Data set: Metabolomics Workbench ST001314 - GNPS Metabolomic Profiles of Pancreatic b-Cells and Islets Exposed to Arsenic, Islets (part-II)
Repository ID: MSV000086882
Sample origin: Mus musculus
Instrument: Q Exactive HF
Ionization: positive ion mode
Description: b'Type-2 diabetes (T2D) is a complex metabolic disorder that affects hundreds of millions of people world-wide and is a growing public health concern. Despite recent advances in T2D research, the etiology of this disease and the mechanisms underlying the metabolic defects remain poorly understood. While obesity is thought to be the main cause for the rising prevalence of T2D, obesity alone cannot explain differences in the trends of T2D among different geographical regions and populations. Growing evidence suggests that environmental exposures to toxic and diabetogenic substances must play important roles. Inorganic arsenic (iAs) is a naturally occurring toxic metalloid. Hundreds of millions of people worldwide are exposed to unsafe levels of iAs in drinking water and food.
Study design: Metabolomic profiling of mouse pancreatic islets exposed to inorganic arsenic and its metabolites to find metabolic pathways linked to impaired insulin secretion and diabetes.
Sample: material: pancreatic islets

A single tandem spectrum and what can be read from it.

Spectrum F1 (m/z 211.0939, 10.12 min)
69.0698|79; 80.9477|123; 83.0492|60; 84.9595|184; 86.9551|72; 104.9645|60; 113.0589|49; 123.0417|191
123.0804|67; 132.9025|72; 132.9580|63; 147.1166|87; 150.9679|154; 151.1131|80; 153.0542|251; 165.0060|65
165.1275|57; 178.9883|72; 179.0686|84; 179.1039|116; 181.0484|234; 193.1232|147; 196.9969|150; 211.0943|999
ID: Best ion formula, uncertain: C9H16NaO4+. This spectrum alone may not be enough to confirm it.
